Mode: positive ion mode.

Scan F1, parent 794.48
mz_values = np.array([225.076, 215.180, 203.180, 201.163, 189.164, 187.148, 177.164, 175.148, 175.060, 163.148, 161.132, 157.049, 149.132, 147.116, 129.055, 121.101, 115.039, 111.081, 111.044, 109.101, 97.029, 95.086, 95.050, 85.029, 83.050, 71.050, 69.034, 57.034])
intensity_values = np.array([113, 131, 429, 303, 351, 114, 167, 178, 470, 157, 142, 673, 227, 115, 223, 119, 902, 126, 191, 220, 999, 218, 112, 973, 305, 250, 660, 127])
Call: Ion formula probably C43H69O13+. The selected precursor is its M+1 isotope peak. Confidence 0.71. Observed at 284 s.

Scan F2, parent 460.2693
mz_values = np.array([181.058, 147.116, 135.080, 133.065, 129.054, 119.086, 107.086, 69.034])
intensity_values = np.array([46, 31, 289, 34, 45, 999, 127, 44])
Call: Small ions: 135.080 C9H11O+, 119.086 C9H11+, 107.086 C8H11+. Formula: undetermined. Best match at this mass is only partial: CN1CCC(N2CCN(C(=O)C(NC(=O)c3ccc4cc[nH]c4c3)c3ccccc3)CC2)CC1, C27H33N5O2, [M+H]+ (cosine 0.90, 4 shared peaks). Observed at 294 s.

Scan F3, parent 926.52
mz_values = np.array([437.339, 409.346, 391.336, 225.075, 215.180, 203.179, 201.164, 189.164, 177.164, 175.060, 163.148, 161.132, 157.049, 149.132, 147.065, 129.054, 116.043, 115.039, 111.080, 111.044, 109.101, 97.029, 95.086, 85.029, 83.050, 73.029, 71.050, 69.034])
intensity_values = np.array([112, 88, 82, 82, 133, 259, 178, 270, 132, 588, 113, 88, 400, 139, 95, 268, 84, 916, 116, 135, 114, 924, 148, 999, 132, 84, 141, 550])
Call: [M+H]+ of C48H76O17; a weak lead is CC(=O)OC1C(O)COC(OC2C(O)C(C)OC(OC3C(OC4CCC5(C)C(CCC6(C)C5CC=C5C7CC(C)(C)CCC7(C(=O)O)CCC56C)C4(C)CO)OCC(O)C3O)C2O)C1O or something close to it. Likely class: Prenol lipids. The selected precursor is its M+1 isotope peak. Confidence 0.50. Observed at 286 s.

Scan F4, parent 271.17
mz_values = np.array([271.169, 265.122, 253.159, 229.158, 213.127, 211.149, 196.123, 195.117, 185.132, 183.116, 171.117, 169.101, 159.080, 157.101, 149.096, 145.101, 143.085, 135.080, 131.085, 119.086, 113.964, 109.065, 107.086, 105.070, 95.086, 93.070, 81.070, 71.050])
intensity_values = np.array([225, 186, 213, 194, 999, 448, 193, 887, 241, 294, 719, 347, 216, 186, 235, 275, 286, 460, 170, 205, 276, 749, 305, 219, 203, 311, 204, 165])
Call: Small ions: 169.101 C13H13+, 149.096 C10H13O+, 145.101 C11H13+, 143.085 C11H11+, 109.065 C7H9O+, 107.086 C8H11+, 105.070 C8H9+, 93.070 C7H9+. Formula: undetermined. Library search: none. Observed at 288 s.

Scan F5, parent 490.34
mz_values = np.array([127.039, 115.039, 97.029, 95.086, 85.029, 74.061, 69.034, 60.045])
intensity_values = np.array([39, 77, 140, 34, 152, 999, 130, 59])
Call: Small ions: 115.039 C5H7O3+, 97.029 C5H5O2+, 85.029 C4H5O2+, 74.061 C3H8NO+, 69.034 C4H5O+. Formula: undetermined. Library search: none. Observed at 286 s.

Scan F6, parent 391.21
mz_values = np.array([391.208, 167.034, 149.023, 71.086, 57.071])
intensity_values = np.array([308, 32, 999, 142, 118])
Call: Small ions: 71.086 C5H11+, 57.071 C4H9+. Formula: undetermined. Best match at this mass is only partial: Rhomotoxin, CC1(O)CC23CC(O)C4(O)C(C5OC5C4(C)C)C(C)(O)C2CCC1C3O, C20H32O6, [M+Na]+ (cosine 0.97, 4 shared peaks). Observed at 290 s.

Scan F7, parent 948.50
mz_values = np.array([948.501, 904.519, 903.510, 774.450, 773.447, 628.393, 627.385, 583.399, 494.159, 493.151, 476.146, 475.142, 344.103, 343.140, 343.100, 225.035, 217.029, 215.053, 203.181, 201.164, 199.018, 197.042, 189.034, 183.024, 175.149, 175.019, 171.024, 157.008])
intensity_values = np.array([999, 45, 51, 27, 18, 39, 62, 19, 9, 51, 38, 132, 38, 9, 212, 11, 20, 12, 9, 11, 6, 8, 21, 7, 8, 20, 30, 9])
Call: [M+Na]+ of C48H76O17; a weak lead is CC(=O)OC1COC(OC2C(O)C(C)OC(OC3C(OC4CCC5(C)C(CCC6(C)C5CC=C5C7CC(C)(C)CCC7(C(=O)O)CCC56C)C4(C)CO)OCC(O)C3O)C2O)C(O)C1O or something close to it. Likely class: Prenol lipids. The selected precursor is its M+1 isotope peak. Confidence 0.51. Observed at 285 s.

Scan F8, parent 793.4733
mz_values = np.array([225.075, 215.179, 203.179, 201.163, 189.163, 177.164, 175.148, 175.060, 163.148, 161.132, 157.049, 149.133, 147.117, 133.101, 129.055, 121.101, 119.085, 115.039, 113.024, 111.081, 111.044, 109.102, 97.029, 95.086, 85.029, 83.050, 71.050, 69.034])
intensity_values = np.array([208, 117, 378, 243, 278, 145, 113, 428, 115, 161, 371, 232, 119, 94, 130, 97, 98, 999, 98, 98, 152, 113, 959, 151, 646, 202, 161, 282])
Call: Small ions: 149.133 C11H17+, 115.039 C5H7O3+, 111.044 C6H7O2+, 97.029 C5H5O2+, 85.029 C4H5O2+, 83.050 C5H7O+, 71.050 C4H7O+, 69.034 C4H5O+. Formula: undetermined. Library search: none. Observed at 291 s.

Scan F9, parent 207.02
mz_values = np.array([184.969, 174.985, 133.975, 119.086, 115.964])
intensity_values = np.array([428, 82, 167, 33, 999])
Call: Likely inorganic or metal-containing ion. Confidence 0.80. Observed at 294 s.

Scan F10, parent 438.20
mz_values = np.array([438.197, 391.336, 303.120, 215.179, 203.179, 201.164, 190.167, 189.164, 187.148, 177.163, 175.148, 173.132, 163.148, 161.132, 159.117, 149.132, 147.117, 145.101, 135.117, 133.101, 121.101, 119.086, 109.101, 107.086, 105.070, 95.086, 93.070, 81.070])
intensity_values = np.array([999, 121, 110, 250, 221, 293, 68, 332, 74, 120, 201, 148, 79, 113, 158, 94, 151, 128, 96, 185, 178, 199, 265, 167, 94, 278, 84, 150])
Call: Small ions: 159.117 C12H15+, 147.117 C11H15+, 133.101 C10H13+, 119.086 C9H11+, 109.101 C8H13+, 107.086 C8H11+, 95.086 C7H11+, 81.070 C6H9+. Formula: undetermined. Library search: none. Observed at 291 s.

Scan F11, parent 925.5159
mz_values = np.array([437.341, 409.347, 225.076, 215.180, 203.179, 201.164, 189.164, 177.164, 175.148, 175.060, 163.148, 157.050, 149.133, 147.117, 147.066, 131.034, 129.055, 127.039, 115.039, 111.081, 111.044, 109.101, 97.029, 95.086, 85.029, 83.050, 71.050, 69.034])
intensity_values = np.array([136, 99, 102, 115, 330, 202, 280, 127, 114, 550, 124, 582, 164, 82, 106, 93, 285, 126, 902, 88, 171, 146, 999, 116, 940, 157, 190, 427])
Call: Small ions: 157.050 C7H9O4+, 129.055 C6H9O3+, 115.039 C5H7O3+, 111.044 C6H7O2+, 97.029 C5H5O2+, 85.029 C4H5O2+, 71.050 C4H7O+, 69.034 C4H5O+. Formula: undetermined. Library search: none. Observed at 285 s.

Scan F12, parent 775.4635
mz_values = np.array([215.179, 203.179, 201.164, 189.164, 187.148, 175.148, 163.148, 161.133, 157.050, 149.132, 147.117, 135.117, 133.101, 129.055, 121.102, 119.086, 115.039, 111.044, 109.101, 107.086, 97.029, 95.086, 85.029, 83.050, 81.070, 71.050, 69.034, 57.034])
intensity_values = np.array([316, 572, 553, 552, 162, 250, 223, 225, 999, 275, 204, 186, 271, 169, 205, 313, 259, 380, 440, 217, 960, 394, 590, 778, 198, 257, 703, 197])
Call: Small ions: 119.086 C9H11+, 111.044 C6H7O2+, 109.101 C8H13+, 97.029 C5H5O2+, 95.086 C7H11+, 85.029 C4H5O2+, 83.050 C5H7O+, 69.034 C4H5O+. Formula: undetermined. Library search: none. Observed at 284 s.

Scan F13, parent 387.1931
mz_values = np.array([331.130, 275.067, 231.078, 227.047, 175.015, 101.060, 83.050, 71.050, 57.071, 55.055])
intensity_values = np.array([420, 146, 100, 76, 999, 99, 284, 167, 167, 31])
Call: Small ions: 101.060 C5H9O2+, 83.050 C5H7O+, 71.050 C4H7O+. Formula: undetermined. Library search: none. Observed at 289 s.

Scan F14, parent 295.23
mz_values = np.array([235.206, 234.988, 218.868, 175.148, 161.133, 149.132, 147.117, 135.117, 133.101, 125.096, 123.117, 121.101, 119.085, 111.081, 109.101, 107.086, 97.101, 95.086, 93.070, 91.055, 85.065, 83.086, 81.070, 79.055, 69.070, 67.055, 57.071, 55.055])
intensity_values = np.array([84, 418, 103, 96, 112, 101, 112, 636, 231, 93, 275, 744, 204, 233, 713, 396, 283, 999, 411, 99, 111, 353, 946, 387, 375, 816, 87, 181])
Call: Small ions: 95.086 C7H11+, 93.070 C7H9+, 83.086 C6H11+, 81.070 C6H9+, 79.055 C6H7+, 69.070 C5H9+, 67.055 C5H7+, 55.055 C4H7+. Formula: undetermined. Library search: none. Observed at 280 s.

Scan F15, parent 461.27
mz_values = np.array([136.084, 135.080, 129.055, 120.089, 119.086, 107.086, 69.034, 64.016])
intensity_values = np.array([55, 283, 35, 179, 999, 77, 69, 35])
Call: Small ions: 135.080 C9H11O+, 119.086 C9H11+, 107.086 C8H11+, 69.034 C4H5O+. Formula: undetermined. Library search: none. Observed at 291 s.

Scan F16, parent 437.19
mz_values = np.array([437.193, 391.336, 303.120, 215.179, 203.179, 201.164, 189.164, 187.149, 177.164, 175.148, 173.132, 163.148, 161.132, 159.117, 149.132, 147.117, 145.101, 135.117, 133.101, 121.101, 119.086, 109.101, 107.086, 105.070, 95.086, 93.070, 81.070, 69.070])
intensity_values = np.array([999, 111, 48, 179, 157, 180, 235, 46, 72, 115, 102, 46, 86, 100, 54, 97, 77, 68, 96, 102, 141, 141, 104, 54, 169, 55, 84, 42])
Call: Small ions: 173.132 C13H17+, 159.117 C12H15+, 147.117 C11H15+, 133.101 C10H13+, 119.086 C9H11+, 109.101 C8H13+, 107.086 C8H11+, 95.086 C7H11+. Formula: undetermined. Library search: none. Observed at 290 s.

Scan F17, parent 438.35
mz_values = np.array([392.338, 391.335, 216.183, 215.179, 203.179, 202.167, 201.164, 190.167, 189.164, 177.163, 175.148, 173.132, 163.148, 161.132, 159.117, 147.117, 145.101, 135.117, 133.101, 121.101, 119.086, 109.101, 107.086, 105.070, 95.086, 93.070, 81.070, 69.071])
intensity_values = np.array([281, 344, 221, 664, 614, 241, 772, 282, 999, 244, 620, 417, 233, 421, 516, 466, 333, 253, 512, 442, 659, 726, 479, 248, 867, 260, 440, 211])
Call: Small ions: 159.117 C12H15+, 147.117 C11H15+, 133.101 C10H13+, 119.086 C9H11+, 109.101 C8H13+, 107.086 C8H11+, 95.086 C7H11+, 81.070 C6H9+. Formula: undetermined. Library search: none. Observed at 281 s.

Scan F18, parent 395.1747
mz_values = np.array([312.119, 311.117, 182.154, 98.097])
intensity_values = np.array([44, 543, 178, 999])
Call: Small ions: 98.097 C6H12N+. Formula: undetermined. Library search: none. Observed at 283 s.

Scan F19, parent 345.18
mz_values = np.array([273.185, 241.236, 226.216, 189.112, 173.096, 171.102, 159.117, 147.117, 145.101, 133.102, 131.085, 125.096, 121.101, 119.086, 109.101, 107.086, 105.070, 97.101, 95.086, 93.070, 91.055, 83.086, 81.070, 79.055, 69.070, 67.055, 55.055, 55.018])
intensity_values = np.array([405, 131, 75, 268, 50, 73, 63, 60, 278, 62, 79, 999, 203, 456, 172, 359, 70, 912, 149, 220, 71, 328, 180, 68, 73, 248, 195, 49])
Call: Small ions: 145.101 C11H13+, 125.096 C8H13O+, 119.086 C9H11+, 107.086 C8H11+, 97.101 C7H13+, 93.070 C7H9+, 83.086 C6H11+, 67.055 C5H7+. Formula: undetermined. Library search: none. Observed at 283 s.

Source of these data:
Source: Euphorbiaceae
Instrument: Q-Exactive Plus
Preparation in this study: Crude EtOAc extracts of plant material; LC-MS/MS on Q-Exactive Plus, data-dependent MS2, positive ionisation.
Setting: New Caledonia
Method: Q-Exactive Plus, ddMS2, positive mode
Extract: ethyl acetate
Material: plant crude extract
Study: New Caledonian Euphorbiaceae part2
Accession: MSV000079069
